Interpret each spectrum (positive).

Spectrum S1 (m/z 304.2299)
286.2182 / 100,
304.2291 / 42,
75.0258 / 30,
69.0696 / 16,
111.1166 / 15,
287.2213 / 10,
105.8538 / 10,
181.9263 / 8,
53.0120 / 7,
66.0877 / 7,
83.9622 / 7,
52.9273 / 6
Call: Best ion formula, uncertain: C16H34NO2S+. A better scan would help confirm this. Retention 13.4 min.
Possible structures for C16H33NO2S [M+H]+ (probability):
- 4-[[methyl(9-sulfanylnonyl)amino]methyl]oxan-4-ol, CN(CCCCCCCCCS)CC1(O)CCOCC1, p=27%
- something else, p=73%
Peak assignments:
- 69.0696 C5H9+
- 75.0258 C3H7S+
- 111.1166 C8H15+
- 286.2182 C16H32NOS+ (H2O lost)
- 304.2291 precursor

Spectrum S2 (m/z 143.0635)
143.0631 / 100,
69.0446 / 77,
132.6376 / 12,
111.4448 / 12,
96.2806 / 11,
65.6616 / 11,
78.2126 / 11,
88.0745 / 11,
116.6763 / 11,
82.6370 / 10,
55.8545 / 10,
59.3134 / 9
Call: Ion C6H11N2S+, likely [M+H]+ of C6H10N2S; structure open. Retention 13.5 min.

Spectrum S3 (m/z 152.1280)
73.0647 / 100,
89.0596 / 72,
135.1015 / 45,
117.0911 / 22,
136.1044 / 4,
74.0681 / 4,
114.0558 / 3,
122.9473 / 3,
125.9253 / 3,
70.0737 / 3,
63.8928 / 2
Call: Likely 2-(2-Ethoxyethoxy)ethanol, CCOCCOCCO (C6H14O3, [M+NH4]+). Likely class: Organooxygen compounds. Retention 13.5 min.
Possible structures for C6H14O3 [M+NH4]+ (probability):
- 2-(2-Ethoxyethoxy)ethanol, CCOCCOCCO, p=80%
- something else, p=20%
Peak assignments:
- 73.0647 C4H9O+ from *CCOCC
- 89.0596 C4H9O2+ (C2H9NO lost)
- 117.0911 C6H13O2+ (H2O + NH3 lost)
- 135.1015 C6H15O3+ (NH3 lost)

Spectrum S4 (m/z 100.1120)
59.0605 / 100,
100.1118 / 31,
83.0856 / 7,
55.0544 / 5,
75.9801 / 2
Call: Composition C6H14N+; not identified further. Much of the strong signal is not assigned to this ion. Retention 13.5 min.

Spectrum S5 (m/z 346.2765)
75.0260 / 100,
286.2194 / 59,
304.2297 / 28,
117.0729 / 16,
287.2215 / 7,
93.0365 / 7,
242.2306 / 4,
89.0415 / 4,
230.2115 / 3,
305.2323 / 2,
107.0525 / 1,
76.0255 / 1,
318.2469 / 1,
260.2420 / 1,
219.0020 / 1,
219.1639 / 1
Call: Mass differences fit C3H6 to 304.2297. Candidate ion formulas, none certain: C19H40NO2S+, score 0.21. Retention 13.6 min.

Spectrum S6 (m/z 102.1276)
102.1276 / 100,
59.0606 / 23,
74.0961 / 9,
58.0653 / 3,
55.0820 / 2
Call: Composition C6H16N+; not identified further. Retention 13.7 min.

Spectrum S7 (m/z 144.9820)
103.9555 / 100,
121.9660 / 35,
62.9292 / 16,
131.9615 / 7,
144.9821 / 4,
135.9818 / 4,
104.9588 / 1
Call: Reads as inorganic or metal-containing ion. Retention 13.7 min.

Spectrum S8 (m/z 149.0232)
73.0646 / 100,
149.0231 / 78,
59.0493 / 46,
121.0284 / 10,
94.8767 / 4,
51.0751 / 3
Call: Best ion formula, uncertain: C8H5O3+. Much of the strong signal is not assigned to this ion. Retention 13.7 min.

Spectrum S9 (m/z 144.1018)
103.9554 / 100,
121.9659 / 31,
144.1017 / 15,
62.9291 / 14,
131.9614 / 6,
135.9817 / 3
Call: Reads as inorganic or metal-containing ion. Retention 13.8 min.

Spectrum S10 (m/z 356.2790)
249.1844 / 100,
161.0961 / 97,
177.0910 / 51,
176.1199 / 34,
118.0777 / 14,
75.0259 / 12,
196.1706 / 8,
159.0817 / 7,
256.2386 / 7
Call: Best ion formula, uncertain: C20H38NO4+. Retention 13.9 min.
Peak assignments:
- 118.0777 C9H10+•
- 161.0961 C11H13O+
- 176.1199 C12H16O+•
- 177.0910 C11H13O2+
- 196.1706 C12H22NO+

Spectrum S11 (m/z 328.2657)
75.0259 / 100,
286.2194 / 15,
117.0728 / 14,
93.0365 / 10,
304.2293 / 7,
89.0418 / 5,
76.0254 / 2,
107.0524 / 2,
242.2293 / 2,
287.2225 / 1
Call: Mass differences fit C3H6 to 286.2194. Candidate ion formulas, none certain: C19H38NOS+, score 0.29. Retention 13.9 min.

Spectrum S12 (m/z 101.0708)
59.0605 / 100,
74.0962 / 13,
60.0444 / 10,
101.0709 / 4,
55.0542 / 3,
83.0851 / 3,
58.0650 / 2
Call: Ion C4H9N2O+, likely [M+H]+ of C4H8N2O; structure open. A better scan would help confirm this. Retention 13.9 min.
Possible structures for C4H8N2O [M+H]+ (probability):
- N-(1-aminoethylidene)acetamide, CC(=O)N=C(C)N, p=18%
- N-(methyliminomethyl)acetamide, CN=CNC(C)=O, p=4%
- something else, p=78%
Peak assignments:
- 59.0605 C2H7N2+ (C2H2O lost)
- 60.0444 C2H6NO+ (C2H3N lost)
- 101.0709 precursor

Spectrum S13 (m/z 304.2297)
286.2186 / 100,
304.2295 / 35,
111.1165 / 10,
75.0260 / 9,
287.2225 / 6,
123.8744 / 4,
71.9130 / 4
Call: Best ion formula, uncertain: C16H34NO2S+. A better scan would help confirm this. Retention 14.0 min.
Possible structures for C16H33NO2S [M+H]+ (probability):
- 4-[[methyl(9-sulfanylnonyl)amino]methyl]oxan-4-ol, CN(CCCCCCCCCS)CC1(O)CCOCC1, p=23%
- something else, p=77%
Peak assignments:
- 75.0260 C3H7S+
- 111.1165 C8H15+
- 286.2186 C16H32NOS+ (H2O lost)
- 304.2295 precursor

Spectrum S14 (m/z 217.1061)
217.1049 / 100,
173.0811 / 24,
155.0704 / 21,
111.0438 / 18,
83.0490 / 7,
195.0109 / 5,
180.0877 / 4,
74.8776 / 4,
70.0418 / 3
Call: Ion C10H17O5+, likely [M+H]+ of C10H16O5; structure open. Retention 14.0 min.
Possible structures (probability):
- Lactone G (AA-DEG), O=C1CCCCC(=O)OCCOCCO1 as [M+H]+, p=30%
- bis(2-hydroxyethyl) hexanedioate, O=C(CCCCC(=O)OCCO)OCCO as [M+H-H2O]+, p=17%
- something else, p=53%
Peak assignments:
- 83.0490 C5H7O+
- 111.0438 C6H7O2+
- 155.0704 C8H11O3+ (C2H6O2 lost)
- 173.0811 C8H13O4+ (C2H4O lost)
- 217.1049 precursor

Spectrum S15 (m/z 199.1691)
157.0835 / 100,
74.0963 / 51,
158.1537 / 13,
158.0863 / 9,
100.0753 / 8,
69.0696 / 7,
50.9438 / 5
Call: Ion C12H23O2+, likely [M+H]+ of C12H22O2; structure open. Much of the strong signal is not assigned to this ion. Retention 14.0 min.

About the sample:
Organisms in the study include: Aspergillaceae sp., Meruliaceae sp.
Acquired on: Q Exactive Plus
Extract: 50/50 methanol/water
Material: unwetted wood shavings
Data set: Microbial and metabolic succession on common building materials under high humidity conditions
Keywords: metabolomics, built environment, wood
